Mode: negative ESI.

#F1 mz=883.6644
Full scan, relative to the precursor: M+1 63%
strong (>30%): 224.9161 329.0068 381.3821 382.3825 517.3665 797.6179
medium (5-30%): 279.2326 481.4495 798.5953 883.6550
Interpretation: Tentative composition C54H91O9-. A better scan would help confirm this. Observed at 5.9 min. Collision energy 20.

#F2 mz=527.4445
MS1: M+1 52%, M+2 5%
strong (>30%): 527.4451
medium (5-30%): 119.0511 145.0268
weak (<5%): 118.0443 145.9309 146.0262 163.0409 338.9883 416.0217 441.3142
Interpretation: The ion is C35H59O3-. A better scan would help confirm this. Observed at 5.9 min. Collision energy 20.

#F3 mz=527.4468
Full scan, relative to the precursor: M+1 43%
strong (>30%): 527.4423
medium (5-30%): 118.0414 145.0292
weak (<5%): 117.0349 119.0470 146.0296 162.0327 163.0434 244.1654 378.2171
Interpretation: Tentative composition C35H59O3-. This ion alone may not settle the call. Observed at 5.9 min. Collision energy 20.
Peak assignments: 527.4423 C35H59O3- precursor; 145.0292 C9H5O2-; 117.0349 C8H5O-

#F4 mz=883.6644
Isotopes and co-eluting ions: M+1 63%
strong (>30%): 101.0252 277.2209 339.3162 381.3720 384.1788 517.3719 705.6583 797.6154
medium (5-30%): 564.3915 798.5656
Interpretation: Tentatively CCCCCC=CCC=CCCCCCCCC(=O)OCC1OC(OC2CCC3(C)C(=CCC4C3CCC3(C)C(C(C)CCC(CC)C(C)C)CCC43)C2)C(O)C(O)C1O or a related isomer (C53H90O7, [M+HCOO]-). A better scan would help confirm this. Observed at 6.0 min. Collision energy 20.
Peak assignments: 797.6154 C53H81O5-; 705.6583 C49H85O2-; 517.3719 C28H53O8-; 381.3720 C25H49O2-; 101.0252 C4H5O3-
Structure candidates for C53H90O7 [M+HCOO]-, most likely first: CCCCCC=CCC=CCCCCCCCC(=O)OCC1OC(OC2CCC3(C)C(=CCC4C3CCC3(C)C(C(C)CCC(CC)C(C)C)CCC43)C2)C(O)C(O)C1O, p=66%; none of these, p=34%

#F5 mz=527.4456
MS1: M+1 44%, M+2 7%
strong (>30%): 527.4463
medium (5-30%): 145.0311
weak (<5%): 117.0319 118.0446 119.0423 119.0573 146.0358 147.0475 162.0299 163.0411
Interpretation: The ion is C35H59O3-. A better scan would help confirm this. Observed at 5.9 min. Collision energy 20.

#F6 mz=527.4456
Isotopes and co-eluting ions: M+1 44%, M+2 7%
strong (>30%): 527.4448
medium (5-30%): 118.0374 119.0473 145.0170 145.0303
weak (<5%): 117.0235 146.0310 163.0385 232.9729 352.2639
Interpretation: Tentative composition C35H59O3-. This ion alone may not settle the call. Observed at 5.9 min. Collision energy 20.

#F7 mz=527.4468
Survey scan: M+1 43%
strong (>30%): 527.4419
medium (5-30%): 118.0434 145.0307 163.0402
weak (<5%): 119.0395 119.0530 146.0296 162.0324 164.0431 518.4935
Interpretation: Tentatively hexacosyl (E)-3-(4-hydroxyphenyl)prop-2-enoate, CCCCCCCCCCCCCCCCCCCCCCCCCCOC(=O)C=Cc1ccc(O)cc1 or a related isomer (C35H60O3, [M-H]-). Likely class: Cinnamic acids and derivatives. Observed at 5.9 min. Collision energy 20.
Peak assignments: 527.4419 C35H59O3- precursor; 163.0402 C9H7O3-; 145.0307 C9H5O2-
Structure candidates for C35H60O3 [M-H]-, most likely first: hexacosyl (E)-3-(4-hydroxyphenyl)prop-2-enoate, CCCCCCCCCCCCCCCCCCCCCCCCCCOC(=O)C=Cc1ccc(O)cc1, p=69%; none of these, p=31%

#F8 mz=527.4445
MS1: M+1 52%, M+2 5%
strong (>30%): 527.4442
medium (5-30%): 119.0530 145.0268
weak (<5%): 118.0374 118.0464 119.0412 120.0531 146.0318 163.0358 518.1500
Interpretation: The ion is C35H59O3-. A better scan would help confirm this. Observed at 6.0 min. Collision energy 20.

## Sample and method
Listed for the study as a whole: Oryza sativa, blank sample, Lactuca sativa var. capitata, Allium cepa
Instrument: Waters Xevo G2 Q-Tof
This injection: organism: Musa x paradisiaca; tissue: pericarp
Title: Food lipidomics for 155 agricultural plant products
